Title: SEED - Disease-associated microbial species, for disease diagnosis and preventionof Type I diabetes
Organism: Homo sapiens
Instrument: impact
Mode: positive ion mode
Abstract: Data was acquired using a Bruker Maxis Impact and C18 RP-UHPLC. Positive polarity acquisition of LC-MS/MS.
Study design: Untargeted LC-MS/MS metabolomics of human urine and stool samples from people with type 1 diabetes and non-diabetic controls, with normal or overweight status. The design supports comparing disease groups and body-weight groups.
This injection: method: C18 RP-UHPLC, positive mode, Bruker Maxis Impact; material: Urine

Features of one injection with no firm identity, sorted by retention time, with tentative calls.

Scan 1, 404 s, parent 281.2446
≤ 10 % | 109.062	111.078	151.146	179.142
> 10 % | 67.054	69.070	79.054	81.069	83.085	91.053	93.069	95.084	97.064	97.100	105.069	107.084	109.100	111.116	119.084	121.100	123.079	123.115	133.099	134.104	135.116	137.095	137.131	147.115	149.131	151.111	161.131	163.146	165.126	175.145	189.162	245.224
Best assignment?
Losses from the precursor: 2 H2O to 245.224. Ranked ion formulas (unconfirmed): C18H33O2+, score 0.67. Under C18H33O2+: fragments: 245.224 C18H29+, 179.142 C12H19O+, 165.126 C11H17O+, 163.146 C12H19+, 151.146 C11H19+, 151.111 C10H15O+, 149.131 C11H17+, 147.115 C11H15+, 137.131 C10H17+, 137.095 C9H13O+, 135.116 C10H15+, 133.099 C10H13+, 123.115 C9H15+, 123.079 C8H11O+, 121.100 C9H13+, 119.084 C9H11+, 111.116 C8H15+, 109.100 C8H13+, 107.084 C8H11+, 105.069 C8H9+, 97.100 C7H13+, 97.064 C6H9O+, 95.084 C7H11+, 93.069 C7H9+, 91.053 C7H7+, 83.085 C6H11+, 81.069 C6H9+, 79.054 C6H7+, 69.070 C5H9+, 67.054 C5H7+.

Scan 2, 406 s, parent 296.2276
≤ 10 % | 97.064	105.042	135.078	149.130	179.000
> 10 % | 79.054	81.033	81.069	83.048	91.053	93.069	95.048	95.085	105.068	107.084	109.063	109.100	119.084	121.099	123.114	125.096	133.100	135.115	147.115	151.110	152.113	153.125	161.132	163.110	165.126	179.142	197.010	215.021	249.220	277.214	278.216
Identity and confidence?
A weak lead: FA 18:3;O, C18H30O3, [M+H]+. What was isolated is the M+1 isotope of that ion.

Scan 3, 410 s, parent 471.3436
≤ 10 % | 95.085 [C7H11+]	98.983	107.084 [C8H11+]	109.100 [C8H13+]	119.084 [C9H11+]	121.100 [C9H13+]	123.116 [C9H15+]	133.100 [C10H13+]	135.116 [C10H15+]	147.115 [C11H15+]	149.095 [C10H13O+]	149.132 [C11H17+]	155.009	161.132 [C12H17+]	173.131 [C13H17+]	175.147 [C13H19+]	177.163 [C13H21+]	189.162 [C14H21+]	190.165	191.177	217.157 [C15H21O+]	236.171	245.188 [C17H25O+]	263.161 [C16H23O3+]	271.204 [C19H27O+]	291.193 [C18H27O3+]	299.198 [C20H27O2+]	318.212	407.329 [C29H43O+ (CH2O2 + H2O lost)]	408.331	425.339 [C29H45O2+ (CH2O2 lost)]	435.325 [C30H43O2+ (2 H2O lost)]	453.333 [C30H45O3+ (H2O lost)]
> 10 % | 235.167 [C15H23O2+]	317.209 [C20H29O3+]	471.344 [C30H47O4+ precursor]
Which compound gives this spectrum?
[M+H]+ of C30H46O4, probably enoxolone, CC1(C(=O)O)CCC2(C)CCC3(C)C(=CC(=O)C4C5(C)CCC(O)C(C)(C)C5CCC43C)C2C1.
Candidates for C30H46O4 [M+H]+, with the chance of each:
- 0.86 enoxolone, CC1(C(=O)O)CCC2(C)CCC3(C)C(=CC(=O)C4C5(C)CCC(O)C(C)(C)C5CCC43C)C2C1
- 0.14 something else

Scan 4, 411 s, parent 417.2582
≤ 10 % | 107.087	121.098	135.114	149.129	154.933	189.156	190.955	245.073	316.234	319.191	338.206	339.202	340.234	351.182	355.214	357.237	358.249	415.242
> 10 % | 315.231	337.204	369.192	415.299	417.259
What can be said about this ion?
Losses from the precursor: C2H4O2 to 357.237. Small ions: 107.087 C8H11+.

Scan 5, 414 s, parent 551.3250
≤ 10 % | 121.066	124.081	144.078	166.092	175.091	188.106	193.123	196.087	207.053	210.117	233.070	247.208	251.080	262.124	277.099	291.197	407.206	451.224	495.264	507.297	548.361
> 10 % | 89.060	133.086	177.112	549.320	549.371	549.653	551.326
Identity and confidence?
Losses from the precursor: C4H8 to 495.264. Small ions: 89.060 C4H9O2+. Often a marker: 89.060 (polyethylene glycol unit); isomers are possible.

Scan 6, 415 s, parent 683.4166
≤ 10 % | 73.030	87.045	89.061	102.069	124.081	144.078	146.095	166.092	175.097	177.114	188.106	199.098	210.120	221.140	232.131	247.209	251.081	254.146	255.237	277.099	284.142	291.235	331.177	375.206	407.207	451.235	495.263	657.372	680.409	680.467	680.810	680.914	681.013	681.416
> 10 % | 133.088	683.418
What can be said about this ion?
Small ions: 89.061 C4H9O2+, 87.045 C4H7O2+, 73.030 C3H5O2+. Often a marker: 89.061 (polyethylene glycol unit); isomers are possible.

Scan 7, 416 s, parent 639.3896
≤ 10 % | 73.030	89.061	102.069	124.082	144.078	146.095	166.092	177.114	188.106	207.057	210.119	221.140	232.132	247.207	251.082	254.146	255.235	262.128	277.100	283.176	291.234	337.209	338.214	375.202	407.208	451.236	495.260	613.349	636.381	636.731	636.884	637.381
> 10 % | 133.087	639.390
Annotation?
Small ions: 89.061 C4H9O2+, 73.030 C3H5O2+. Often a marker: 89.061 (polyethylene glycol unit); isomers are possible.

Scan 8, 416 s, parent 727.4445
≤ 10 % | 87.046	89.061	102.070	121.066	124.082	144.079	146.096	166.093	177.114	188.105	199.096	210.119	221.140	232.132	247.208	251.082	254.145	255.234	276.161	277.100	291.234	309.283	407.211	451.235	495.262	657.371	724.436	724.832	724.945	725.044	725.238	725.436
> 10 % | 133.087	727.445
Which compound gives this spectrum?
Small ions: 89.061 C4H9O2+, 87.046 C4H7O2+. Often a marker: 89.061 (polyethylene glycol unit); isomers are possible.

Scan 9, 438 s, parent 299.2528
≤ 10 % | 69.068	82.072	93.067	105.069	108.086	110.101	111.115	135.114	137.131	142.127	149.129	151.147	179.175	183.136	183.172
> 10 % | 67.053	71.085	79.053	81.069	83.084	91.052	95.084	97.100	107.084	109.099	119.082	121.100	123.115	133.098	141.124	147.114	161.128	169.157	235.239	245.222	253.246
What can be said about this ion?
Losses from the precursor: CH2O2 to 253.246, 3 H2O to 245.222. Small ions: 97.100 C7H13+, 83.084 C6H11+, 71.085 C5H11+, 69.068 C5H9+.

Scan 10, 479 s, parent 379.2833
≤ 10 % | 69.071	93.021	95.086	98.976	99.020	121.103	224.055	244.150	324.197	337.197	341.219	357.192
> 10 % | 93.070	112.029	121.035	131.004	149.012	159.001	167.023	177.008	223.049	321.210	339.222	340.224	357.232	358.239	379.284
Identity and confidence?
Composition C21H40NaO4+; not identified further. This ion alone may not settle the call. Much of the strong signal is not assigned to this ion.

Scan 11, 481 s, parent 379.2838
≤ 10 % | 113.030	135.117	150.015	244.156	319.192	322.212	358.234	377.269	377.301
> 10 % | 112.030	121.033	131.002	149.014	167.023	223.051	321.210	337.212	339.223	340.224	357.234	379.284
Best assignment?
Composition C21H40NaO4+; not identified further. This ion alone may not settle the call. Much of the strong signal is not assigned to this ion.

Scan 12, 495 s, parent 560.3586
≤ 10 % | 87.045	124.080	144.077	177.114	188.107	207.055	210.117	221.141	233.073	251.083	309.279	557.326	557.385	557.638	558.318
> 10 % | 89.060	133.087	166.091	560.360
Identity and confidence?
Small ions: 89.060 C4H9O2+, 87.045 C4H7O2+. Often a marker: 89.060 (polyethylene glycol unit); isomers are possible.

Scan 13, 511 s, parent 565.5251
≤ 10 % | 81.070 [C6H9+]	83.087 [C6H11+]	89.059	93.071 [C7H9+]	97.064 [C6H9O+]	107.085 [C8H11+]	111.116 [C8H15+]	144.079	163.148 [C12H19+]	165.165 [C12H21+]	166.092	181.159 [C12H21O+]	188.104	191.179 [C14H23+]	195.175 [C13H23O+]	248.247	283.263 [C18H35O2+]	562.427
> 10 % | 95.087 [C7H11+]	97.102 [C7H13+]	109.102 [C8H13+]	121.102 [C9H13+]	125.098 [C8H13O+]	133.087	135.118 [C10H15+]	139.113 [C9H15O+]	149.134 [C11H17+]	153.128 [C10H17O+]	167.145 [C11H19O+]	177.115	177.163 [C13H21+]	247.244 [C18H31+]	265.256	266.257	529.504 [C36H65O2+ (2 H2O lost)]	563.432
Which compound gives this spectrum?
Composition C36H69O4+; not identified further. This scan alone may not settle the call.

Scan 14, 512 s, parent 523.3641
≤ 10 % | 144.079	177.113	209.080	267.119	297.209 [C17H29O4+]	313.277 [C19H37O3+]	328.231	520.276	520.370	520.495
> 10 % | 211.094	521.352	523.364 [C28H52NaO7+ precursor]
What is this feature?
Tentative composition C28H52NaO7+.

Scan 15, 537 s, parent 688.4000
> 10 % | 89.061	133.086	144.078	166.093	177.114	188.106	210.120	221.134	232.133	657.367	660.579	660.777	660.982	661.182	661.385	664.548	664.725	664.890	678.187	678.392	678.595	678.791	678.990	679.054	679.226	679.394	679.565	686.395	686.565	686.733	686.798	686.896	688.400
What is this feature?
Losses from the precursor: HCN to 661.385. Small ions: 89.061 C4H9O2+. Often a marker: 89.061 (polyethylene glycol unit); isomers are possible.

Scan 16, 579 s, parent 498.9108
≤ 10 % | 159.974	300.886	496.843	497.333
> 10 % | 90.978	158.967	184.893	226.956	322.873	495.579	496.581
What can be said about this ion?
Likely inorganic or metal-containing ion.
